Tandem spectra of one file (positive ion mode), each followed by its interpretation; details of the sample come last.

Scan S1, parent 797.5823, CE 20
59.0606 100 C2H7N2+
Result: Best ion formula, uncertain: C44H82N2O8P+. This ion alone may not settle the call. It comes off at 8.3 min.

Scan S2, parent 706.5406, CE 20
577.5187 100 C37H69O4+; 578.5195 10
Result: [M+NH4]+ of C38H73O8P; probably CCCCCCCCC=CCCCCCCCC(=O)OC(COC(=O)CCCCCCCCCCCCCCC)COP(=O)(O)OC or a near isomer. Likely class: Glycerophospholipids. It comes off at 7.9 min.
Ranked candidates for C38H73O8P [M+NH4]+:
- CCCCCCCCC=CCCCCCCCC(=O)OC(COC(=O)CCCCCCCCCCCCCCC)COP(=O)(O)OC 73%
- other 27%

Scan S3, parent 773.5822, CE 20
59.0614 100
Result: Best ion formula, uncertain: C42H82N2O8P+. This ion alone may not settle the call. It comes off at 8.2 min.

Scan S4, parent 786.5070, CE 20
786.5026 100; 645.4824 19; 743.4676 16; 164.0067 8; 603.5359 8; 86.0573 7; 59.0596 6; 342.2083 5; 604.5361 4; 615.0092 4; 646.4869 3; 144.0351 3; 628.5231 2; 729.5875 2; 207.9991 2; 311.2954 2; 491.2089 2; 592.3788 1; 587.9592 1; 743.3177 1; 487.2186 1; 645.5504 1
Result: Best ion formula, uncertain: C43H74NNaO8P+. It comes off at 7.7 min.

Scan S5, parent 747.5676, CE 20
59.0610 100 C2H7N2+
Result: Best ion formula, uncertain: C40H80N2O8P+. This ion alone may not settle the call. It comes off at 7.9 min.

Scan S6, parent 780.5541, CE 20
780.5508 100 precursor; 651.5311 77; 169.0224 14; 597.4816 14; 722.4803 12; 721.4752 10 C39H71NaO8P+; 648.3631 7; 86.0960 6 C5H12N+; 223.1470 6 C17H19+; 435.2867 6 C22H44O6P+; 146.9831 4 C4H4O4P+; 489.3932 4 C31H53O4+; 652.5386 4 C37H76NNaO4P+
Result: Best ion formula, uncertain: C42H80NNaO8P+. Likely class: Glycerophospholipids. It comes off at 8.0 min.

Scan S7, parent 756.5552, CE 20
627.5334 100 C41H71O4+; 341.3016 10; 628.5368 10; 169.0257 6 C4H10O5P+; 190.9403 6; 287.2388 5; 264.2682 4 C18H34N+; 91.0521 4
Result: Likely the lipid PA 39:4 (C42H75O8P, [M+NH4]+). It comes off at 8.3 min.

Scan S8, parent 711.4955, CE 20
711.4937 100 precursor; 599.5021 19 C37H68NaO4+; 134.9823 17 CH5NaO4P+; 600.5035 11; 577.5220 5; 59.0604 5; 455.2487 2; 81.0703 2 C6H9+; 617.5128 2 C37H70NaO5+; 87.0437 2 C4H7O2+; 568.4285 1; 95.0885 1; 599.3010 1; 582.5364 1
Result: Ion C38H73NaO8P+, likely [M+Na]+ of C38H73O8P; structure open. Likely class: Glycerophospholipids. It comes off at 8.0 min.
Ranked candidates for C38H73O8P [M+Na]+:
- CCCCCCCCC=CCCCCCCCC(=O)OC(COC(=O)CCCCCCCCCCCCCCC)COP(=O)(O)OC 22%
- CCCCCCCCC=CCCCCCCCCCC(=O)OC(COC(=O)CCCCCCCCCCCCC)COP(=O)(O)OC 6%
- CCCCCCCCCC=CCCCCCCCC(=O)OC(COC(=O)CCCCCCCCCCCCCC)COP(=O)(O)OC 6%
- CCCCCCCCC=CCCCCCCCCCCCC(=O)OC(COC(=O)CCCCCCCCCCC)COP(=O)(O)OC 5%
- CCCCCCC=CCCCCCCCC(=O)OC(COC(=O)CCCCCCCCCCCCCCCCC)COP(=O)(O)OC 4%
- other 57%

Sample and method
Species named by the depositors: Mesocricetus auratus
Mass spectrometer: Agilent 6545 QTOF
Study design: Untargeted lipidomics of Syrian hamster brain across hibernation stages: torpor, arousal and euthermic control. The study uses iterative MS/MS to annotate brain lipids and re-identify a methylated lysophosphatidic acid that increases in torpor.
Run details: chromatography: Reversed phase; Agilent InfinityLab Poroshell 120 EC-C18 (100 x 3mm,2.7um); material: Brain
Study: Advanced Lipidomics Using UHPLC-ESI-QTOF-MS/MS Reveals Novel Lipids in Hibernating Syrian Hamsters
Repository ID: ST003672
